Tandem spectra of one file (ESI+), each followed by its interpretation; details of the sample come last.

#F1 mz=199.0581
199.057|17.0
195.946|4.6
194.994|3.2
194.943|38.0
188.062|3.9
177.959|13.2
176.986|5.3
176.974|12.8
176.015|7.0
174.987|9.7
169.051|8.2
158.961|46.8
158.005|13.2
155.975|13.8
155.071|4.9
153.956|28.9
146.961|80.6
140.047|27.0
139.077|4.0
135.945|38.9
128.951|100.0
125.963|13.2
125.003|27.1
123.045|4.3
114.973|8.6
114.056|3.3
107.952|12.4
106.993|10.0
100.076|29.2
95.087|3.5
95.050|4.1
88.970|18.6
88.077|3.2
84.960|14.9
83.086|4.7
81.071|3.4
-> No formula scored well. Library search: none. RT = 1.1 min

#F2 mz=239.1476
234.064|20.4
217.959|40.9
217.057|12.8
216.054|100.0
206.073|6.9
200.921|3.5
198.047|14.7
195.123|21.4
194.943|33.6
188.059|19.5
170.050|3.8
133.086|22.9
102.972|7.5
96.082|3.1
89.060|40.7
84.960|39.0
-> Ion formula C10H23O6+; adduct and structure open. Much of the strong signal is not assigned to this ion. RT = 1.1 min

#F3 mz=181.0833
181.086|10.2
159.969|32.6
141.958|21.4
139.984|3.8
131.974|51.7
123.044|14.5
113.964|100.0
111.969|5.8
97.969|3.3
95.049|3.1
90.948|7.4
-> Reads as inorganic or metal-containing ion. RT = 1.1 min

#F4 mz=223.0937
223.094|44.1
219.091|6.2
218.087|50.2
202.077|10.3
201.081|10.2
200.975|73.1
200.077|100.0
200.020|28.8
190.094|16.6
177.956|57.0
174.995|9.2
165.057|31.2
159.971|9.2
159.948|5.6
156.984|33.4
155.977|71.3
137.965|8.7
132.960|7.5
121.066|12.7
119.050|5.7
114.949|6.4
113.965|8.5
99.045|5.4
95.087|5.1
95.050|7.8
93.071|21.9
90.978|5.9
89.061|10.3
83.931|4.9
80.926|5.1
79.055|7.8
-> Ion formula probably C10H16NaO4+. A better scan would help confirm this. Much of the strong signal is not assigned to this ion. RT = 1.1 min

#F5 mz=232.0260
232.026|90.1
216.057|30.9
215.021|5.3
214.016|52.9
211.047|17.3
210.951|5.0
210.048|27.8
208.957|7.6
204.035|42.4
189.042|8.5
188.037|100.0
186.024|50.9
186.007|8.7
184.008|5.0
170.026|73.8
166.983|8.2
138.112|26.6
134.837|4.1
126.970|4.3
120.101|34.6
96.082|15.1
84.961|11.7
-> Neutral losses: H2O to 214.016, CO2 to 188.037. No formula scored well. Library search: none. RT = 1.1 min

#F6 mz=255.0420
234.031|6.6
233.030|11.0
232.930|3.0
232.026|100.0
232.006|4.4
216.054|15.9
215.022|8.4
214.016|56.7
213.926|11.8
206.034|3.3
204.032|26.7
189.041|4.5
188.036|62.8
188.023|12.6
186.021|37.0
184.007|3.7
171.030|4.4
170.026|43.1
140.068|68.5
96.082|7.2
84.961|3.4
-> Reads as iron adduct ion (FeC10H14N3Na+). RT = 1.1 min

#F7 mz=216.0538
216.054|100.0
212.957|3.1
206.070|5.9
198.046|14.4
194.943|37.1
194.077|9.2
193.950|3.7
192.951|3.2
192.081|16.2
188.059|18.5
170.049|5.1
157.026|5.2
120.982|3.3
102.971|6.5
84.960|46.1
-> Reads as calcium adduct ion (CaC8H13N2ONa+). RT = 1.1 min

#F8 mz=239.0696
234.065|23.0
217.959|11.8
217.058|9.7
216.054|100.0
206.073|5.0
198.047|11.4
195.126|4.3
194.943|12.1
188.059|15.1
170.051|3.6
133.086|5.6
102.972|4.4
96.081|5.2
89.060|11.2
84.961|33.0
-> Reads as calcium adduct ion (CaC9H15N2O3+). RT = 1.1 min

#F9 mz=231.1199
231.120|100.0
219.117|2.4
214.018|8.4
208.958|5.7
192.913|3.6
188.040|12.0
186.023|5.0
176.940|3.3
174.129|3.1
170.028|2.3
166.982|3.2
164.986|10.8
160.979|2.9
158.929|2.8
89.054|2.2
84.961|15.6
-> Ion formula C9H20NaO5+; adduct and structure open. Another ion of the same compound would help confirm this. RT = 1.2 min

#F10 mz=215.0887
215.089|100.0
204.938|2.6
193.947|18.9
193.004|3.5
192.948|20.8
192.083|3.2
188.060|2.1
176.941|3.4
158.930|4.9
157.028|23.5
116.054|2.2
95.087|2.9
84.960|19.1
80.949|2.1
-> Ion formula probably C8H16NaO5+. Another ion of the same compound would help confirm this. RT = 1.2 min

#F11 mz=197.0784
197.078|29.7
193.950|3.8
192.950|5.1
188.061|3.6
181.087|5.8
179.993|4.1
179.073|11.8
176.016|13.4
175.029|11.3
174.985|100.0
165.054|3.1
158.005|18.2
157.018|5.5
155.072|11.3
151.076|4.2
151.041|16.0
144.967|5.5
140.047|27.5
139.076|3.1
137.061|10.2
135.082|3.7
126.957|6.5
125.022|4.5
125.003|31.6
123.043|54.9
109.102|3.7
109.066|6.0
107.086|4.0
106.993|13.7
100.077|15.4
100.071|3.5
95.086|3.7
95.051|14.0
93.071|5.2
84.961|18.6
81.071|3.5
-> Ion formula probably C8H14NaO4+. Much of the strong signal is not assigned to this ion. RT = 1.2 min

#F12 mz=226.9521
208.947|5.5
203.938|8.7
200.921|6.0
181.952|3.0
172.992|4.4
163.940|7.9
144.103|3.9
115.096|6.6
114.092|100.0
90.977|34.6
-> Reads as inorganic or metal-containing ion. RT = 1.2 min

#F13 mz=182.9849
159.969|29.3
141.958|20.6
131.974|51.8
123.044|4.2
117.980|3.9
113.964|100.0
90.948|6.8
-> Reads as inorganic or metal-containing ion. RT = 1.3 min

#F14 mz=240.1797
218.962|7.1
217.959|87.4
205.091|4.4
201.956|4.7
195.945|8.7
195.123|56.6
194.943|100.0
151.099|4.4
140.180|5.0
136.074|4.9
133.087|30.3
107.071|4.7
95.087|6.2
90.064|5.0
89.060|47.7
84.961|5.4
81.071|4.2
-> Ion C10H26NO5+, likely [M+NH4]+ of C10H22O5; structure open. Much of the strong signal is not assigned to this ion. RT = 1.3 min

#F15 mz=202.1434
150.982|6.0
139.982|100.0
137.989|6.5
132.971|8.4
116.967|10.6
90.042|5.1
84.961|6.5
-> Ion formula C10H20NO3+; adduct and structure open. A better scan would help confirm this. Much of the strong signal is not assigned to this ion. RT = 1.3 min

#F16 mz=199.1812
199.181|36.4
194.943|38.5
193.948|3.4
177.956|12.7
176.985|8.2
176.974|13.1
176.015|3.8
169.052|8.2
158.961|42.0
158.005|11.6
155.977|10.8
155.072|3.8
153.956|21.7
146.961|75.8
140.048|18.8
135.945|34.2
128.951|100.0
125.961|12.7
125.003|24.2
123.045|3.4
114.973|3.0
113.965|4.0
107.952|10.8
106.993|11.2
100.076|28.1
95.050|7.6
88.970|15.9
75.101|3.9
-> Low-mass fragments fit 100.076 C5H10NO+. No formula scored well. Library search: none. RT = 1.4 min

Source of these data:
Listed for the study as a whole: Homo sapiens, environmental samples
MS platform: Orbitrap (Q-Exactive)
Study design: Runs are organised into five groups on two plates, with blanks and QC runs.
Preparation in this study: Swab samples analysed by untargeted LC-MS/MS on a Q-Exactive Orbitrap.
Material: swab
MassIVE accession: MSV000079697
